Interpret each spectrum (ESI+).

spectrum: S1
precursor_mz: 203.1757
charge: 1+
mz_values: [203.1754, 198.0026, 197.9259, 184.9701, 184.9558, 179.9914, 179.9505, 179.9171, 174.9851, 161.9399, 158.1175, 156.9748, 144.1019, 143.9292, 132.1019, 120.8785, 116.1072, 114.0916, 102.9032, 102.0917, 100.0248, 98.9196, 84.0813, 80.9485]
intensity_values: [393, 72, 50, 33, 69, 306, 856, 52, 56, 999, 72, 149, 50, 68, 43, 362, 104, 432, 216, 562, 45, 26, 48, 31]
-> Possibly a dimer of the ion at 102.0917. By mass alone: 158.1175 C8H16NO2+, 144.1019 C7H14NO2+, 116.1072 C6H14NO+, 114.0916 C6H12NO+, 102.0917 C5H12NO+. Retention 0.6 min.

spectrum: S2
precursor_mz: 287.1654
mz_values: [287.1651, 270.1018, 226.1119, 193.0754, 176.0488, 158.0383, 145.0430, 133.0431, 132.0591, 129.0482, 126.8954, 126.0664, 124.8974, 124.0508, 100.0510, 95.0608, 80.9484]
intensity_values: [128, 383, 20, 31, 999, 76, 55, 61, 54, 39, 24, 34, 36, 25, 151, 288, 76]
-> By mass alone: 100.0510 C3H6N3O+, 95.0608 C5H7N2+. Retention 0.6 min.

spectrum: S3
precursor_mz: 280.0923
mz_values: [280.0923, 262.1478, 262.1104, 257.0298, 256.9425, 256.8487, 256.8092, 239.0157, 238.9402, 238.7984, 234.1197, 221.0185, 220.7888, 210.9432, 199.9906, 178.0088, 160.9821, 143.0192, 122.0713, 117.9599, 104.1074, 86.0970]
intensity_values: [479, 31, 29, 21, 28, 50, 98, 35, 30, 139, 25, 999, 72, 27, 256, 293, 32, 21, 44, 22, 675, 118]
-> Tentatively Glycero-3-phosphocholine, C[N+](C)(C)CCOP(=O)([O-])OCC(O)CO (C8H20NO6P, [M+Na]+). This scan alone may not settle the call. Confidence 0.63. Retention 0.6 min.
Ranked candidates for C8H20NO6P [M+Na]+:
Glycero-3-phosphocholine, C[N+](C)(C)CCOP(=O)([O-])OCC(O)CO: 63%
something else: 37%
Peak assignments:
280.0923 precursor
221.0185 C5H11NaO6P+ (loss of C3H9N)
104.1074 C5H14NO+ (loss of C3H6NaO5P)
86.0970 C5H12N+ (loss of C3H8NaO6P)

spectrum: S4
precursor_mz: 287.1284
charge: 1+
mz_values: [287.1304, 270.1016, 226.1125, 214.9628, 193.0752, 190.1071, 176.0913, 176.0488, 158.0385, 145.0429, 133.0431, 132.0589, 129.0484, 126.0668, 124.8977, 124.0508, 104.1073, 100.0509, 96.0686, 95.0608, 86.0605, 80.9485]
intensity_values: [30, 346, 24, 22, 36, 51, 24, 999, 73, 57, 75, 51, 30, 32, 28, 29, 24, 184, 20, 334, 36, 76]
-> Precursor loses NH3 to 270.1016. By mass alone: 100.0509 C3H6N3O+, 95.0608 C5H7N2+. Tentative formulas, best first: C10H19N6O2S+ (score 0.32, explains 80%). Retention 0.6 min.

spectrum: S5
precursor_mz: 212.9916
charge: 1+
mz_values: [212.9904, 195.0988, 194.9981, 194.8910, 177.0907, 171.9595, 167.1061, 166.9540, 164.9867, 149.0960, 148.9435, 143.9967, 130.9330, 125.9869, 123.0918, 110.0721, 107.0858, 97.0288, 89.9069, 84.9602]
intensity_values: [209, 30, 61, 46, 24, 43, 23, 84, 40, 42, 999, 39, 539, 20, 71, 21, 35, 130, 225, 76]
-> Unknown. Retention 0.6 min.

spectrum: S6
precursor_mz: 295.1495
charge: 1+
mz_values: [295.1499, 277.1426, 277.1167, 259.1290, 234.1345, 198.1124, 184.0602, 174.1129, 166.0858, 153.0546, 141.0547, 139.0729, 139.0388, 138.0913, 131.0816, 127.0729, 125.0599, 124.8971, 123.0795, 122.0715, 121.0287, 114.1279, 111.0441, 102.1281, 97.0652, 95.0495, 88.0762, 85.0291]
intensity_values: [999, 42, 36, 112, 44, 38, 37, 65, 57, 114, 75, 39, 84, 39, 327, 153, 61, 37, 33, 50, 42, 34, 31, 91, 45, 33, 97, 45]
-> Ion formula probably C11H23N2O7+. This spectrum alone may not be enough to confirm it. Confidence 0.64. Retention 0.8 min.
Peak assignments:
295.1499 precursor
259.1290 C11H19N2O5+ (loss of 2 H2O)
234.1345 C10H20NO5+ (loss of CH3NO2)
198.1124 C10H16NO3+ (loss of CH7NO4)
184.0602 C8H10NO4+ (loss of C3H13NO3)
174.1129 C8H16NO3+ (loss of C3H7NO4)
166.0858 C9H12NO2+ (loss of C2H11NO5)
153.0546 C8H9O3+ (loss of C3H14N2O4)
141.0547 C7H9O3+ (loss of C4H14N2O4)
139.0388 C7H7O3+ (loss of C4H16N2O4)
138.0913 C8H12NO+ (loss of C3H11NO6)
131.0816 C5H11N2O2+ (loss of C6H12O5)
125.0599 C7H9O2+ (loss of C4H14N2O5)
121.0287 C7H5O2+ (loss of C4H18N2O5)
114.1279 C7H16N+ (loss of C4H7NO7)
111.0441 C6H7O2+ (loss of C5H16N2O5)
102.1281 C6H16N+ (loss of C5H7NO7)
97.0652 C6H9O+ (loss of C5H14N2O6)
95.0495 C6H7O+
88.0762 C4H10NO+
85.0291 C4H5O2+

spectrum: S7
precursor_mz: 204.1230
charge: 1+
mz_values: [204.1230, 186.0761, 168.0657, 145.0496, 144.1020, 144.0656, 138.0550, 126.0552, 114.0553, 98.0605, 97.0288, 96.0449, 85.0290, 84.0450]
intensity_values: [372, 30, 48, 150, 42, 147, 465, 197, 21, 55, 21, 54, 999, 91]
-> [M]+ of C9H18NO4; a weak lead is Acetylcarnitine, CC(=O)OC(CC(=O)O)C[N+](C)(C)C or something close to it. Confidence 0.57. Retention 0.8 min.
Ranked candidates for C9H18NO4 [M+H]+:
Acetylcarnitine, CC(=O)OC(CC(=O)O)C[N+](C)(C)C: 30%
something else: 70%
Peak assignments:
204.1230 precursor
145.0496 C6H9O4+ (loss of C3H9N)
144.1020 C7H14NO2+ (loss of C2H4O2)
144.0656 C6H10NO3+ (loss of C3H8O)
138.0550 C7H8NO2+ (loss of C2H10O2)
126.0552 C6H8NO2+ (loss of C3H10O2)
98.0605 C5H8NO+ (loss of C4H10O3)
96.0449 C5H6NO+ (loss of C4H12O3)
85.0290 C4H5O2+ (loss of C5H13NO2)
84.0450 C4H6NO+ (loss of C5H12O3)

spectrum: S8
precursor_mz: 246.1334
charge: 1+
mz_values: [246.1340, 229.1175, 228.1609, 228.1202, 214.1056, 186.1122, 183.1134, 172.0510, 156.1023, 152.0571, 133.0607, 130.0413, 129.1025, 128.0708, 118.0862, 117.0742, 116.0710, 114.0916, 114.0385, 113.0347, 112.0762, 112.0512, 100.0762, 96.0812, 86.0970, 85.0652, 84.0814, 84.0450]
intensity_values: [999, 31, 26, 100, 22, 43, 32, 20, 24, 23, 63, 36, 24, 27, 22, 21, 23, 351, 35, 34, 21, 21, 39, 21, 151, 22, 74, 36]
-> Likely formula C11H19NO5 ([M+H]+, ion C11H20NO5+). Confidence 0.82. Retention 0.8 min.
Peak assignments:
246.1340 precursor
186.1122 C9H16NO3+ (loss of C2H4O2)
156.1023 C8H14NO2+ (loss of C3H6O3)
130.0413 C9H6O+•
128.0708 C6H10NO2+ (loss of C5H10O3)
118.0862 C5H12NO2+ (loss of C6H8O3)
116.0710 C5H10NO2+ (loss of C6H10O3)
114.0916 C6H12NO+ (loss of C5H8O4)
112.0762 C6H10NO+ (loss of C5H10O4)
100.0762 C5H10NO+ (loss of C6H10O4)
96.0812 C6H10N+ (loss of C5H10O5)
86.0970 C5H12N+ (loss of C6H8O5)
85.0652 C5H9O+ (loss of C6H11NO4)
84.0814 C5H10N+ (loss of C6H10O5)
84.0450 C4H6NO+ (loss of C7H14O4)

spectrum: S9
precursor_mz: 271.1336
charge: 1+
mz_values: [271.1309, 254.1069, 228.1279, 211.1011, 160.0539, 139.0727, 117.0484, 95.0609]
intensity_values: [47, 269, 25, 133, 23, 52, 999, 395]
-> [M+H]+ of C10H18N6OS, probably CN=C(NCCSCc1nc[nH]c1C)NC(N)=O. Confidence 0.70. Retention 0.9 min.
Ranked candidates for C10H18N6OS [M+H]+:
CN=C(NCCSCc1nc[nH]c1C)NC(N)=O: 70%
something else: 30%
Peak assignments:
271.1309 precursor
254.1069 C10H16N5OS+ (loss of NH3)
211.1011 C9H15N4S+ (loss of CH4N2O)
117.0484 C4H9N2S+ (loss of C6H10N4O)
95.0609 C5H7N2+ (loss of C5H12N4OS)

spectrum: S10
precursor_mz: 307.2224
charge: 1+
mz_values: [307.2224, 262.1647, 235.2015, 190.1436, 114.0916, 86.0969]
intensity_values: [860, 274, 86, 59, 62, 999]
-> Ion formula probably C14H31N2O5+. Confidence 0.50. Retention 0.9 min.
Peak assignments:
307.2224 precursor
262.1647 C12H24NO5+ (loss of C2H7N)
235.2015 C11H27N2O3+ (loss of C3H4O2)
190.1436 C9H20NO3+ (loss of C5H11NO2)
114.0916 C6H12NO+ (loss of C8H19NO4)
86.0969 C5H12N+

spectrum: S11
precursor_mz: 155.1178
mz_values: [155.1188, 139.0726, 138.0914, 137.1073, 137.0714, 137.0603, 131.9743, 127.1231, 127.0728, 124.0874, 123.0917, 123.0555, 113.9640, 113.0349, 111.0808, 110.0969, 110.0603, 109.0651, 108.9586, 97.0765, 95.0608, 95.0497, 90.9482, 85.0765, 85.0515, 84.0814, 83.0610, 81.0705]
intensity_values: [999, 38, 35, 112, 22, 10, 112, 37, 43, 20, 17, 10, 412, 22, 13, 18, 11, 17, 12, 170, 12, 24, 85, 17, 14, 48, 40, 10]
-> Ion formula probably C8H15N2O+. Retention 1.0 min.

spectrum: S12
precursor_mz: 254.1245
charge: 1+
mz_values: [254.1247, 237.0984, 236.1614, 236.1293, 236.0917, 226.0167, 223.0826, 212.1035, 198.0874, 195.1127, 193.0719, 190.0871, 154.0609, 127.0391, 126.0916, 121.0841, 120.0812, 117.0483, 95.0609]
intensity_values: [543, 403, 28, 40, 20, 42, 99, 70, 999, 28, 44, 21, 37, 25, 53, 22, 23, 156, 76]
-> Likely formula C10H15N5O3 ([M+H]+, ion C10H16N5O3+). Confidence 0.84. Retention 1.1 min.
Peak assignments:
254.1247 precursor
237.0984 C10H13N4O3+ (loss of NH3)
223.0826 C9H11N4O3+ (loss of CH5N)
212.1035 C9H14N3O3+ (loss of CH2N2)
198.0874 C8H12N3O3+ (loss of C2H4N2)
193.0719 C8H9N4O2+ (loss of C2H7NO)
126.0916 C7H12NO+ (loss of C3H4N4O2)
95.0609 C5H7N2+ (loss of C5H9N3O3)

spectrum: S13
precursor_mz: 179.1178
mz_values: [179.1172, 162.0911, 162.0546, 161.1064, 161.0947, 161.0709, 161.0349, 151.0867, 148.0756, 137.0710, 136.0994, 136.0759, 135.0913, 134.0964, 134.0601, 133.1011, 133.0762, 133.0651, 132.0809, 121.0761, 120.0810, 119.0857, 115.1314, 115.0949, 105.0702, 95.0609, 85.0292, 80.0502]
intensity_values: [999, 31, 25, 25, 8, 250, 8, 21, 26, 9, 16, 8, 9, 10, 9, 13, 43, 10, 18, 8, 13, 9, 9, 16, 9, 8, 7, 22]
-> Ion formula C10H15N2O+; adduct and structure open. Retention 1.1 min.

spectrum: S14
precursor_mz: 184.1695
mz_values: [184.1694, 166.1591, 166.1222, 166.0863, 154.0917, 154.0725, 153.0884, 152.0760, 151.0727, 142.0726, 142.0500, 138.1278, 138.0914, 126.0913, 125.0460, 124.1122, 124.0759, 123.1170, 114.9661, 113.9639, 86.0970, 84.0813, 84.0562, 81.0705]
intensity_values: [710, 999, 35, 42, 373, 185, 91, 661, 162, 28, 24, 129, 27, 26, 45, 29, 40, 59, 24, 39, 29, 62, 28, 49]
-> Likely formula C11H21NO ([M+H]+, ion C11H22NO+). Retention 1.5 min.

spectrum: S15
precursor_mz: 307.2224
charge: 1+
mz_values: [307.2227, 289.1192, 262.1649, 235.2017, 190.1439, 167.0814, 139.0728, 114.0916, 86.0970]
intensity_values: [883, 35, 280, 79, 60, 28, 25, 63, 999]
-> Ion formula probably C14H31N2O5+. Confidence 0.50. Retention 1.6 min.
Peak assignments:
307.2227 precursor
262.1649 C12H24NO5+ (loss of C2H7N)
235.2017 C11H27N2O3+ (loss of C3H4O2)
190.1439 C9H20NO3+ (loss of C5H11NO2)
114.0916 C6H12NO+ (loss of C8H19NO4)
86.0970 C5H12N+

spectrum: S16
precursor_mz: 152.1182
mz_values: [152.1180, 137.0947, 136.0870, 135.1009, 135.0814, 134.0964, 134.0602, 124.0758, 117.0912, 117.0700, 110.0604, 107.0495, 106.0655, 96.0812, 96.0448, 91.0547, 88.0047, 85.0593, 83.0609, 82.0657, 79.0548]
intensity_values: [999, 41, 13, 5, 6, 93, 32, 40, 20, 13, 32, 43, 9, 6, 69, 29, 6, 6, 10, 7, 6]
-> By mass alone: 136.0870 C7H10N3+, 106.0655 C7H8N+, 96.0812 C6H10N+, 91.0547 C7H7+, 83.0609 C4H7N2+. Often a marker: 91.0547 (benzyl or tropylium); isomers are possible. Retention 1.8 min.

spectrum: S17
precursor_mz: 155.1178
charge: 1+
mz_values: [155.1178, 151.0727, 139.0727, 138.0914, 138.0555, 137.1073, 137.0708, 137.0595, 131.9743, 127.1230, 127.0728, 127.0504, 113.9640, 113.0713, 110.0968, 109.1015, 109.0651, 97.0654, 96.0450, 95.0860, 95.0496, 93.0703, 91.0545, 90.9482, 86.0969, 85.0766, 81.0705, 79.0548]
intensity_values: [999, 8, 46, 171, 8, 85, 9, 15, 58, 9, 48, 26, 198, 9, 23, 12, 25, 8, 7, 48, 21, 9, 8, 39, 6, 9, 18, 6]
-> Ion formula probably C8H15N2O+. Retention 1.8 min.

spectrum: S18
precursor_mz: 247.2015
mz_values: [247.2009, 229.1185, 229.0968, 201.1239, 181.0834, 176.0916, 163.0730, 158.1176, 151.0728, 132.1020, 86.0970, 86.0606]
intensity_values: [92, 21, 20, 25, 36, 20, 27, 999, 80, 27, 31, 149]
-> By mass alone: 158.1176 C8H16NO2+. Tentative formulas, best first: C12H27N2O3+ (score 0.29, explains 39%). Retention 1.9 min.

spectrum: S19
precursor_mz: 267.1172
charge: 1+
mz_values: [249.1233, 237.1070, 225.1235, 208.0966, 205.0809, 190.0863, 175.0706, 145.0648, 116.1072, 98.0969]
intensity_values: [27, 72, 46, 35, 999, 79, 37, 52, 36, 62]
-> Likely formula C8H16N6O3 ([M+Na]+, ion C8H16N6NaO3+). Confidence 0.75. Retention 2.0 min.
Ranked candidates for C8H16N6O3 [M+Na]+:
COCN(COC)c1nc(N)nc(NCO)n1: 47%
COCNc1nc(NCO)nc(NCOC)n1: 10%
COCNc1nc(N)nc(N(CO)COC)n1: 5%
something else: 38%
Peak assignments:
237.1070 C7H14N6NaO2+ (loss of CH2O)
205.0809 C6H10N6NaO+ (loss of C2H6O2)

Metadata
Source given for the study: environmental samples
Acquired on: Q Exactive
Preparation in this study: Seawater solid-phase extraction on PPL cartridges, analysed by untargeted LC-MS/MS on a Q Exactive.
Extract: PPL solid-phase extraction
Material: coastal sea water DOM
Project: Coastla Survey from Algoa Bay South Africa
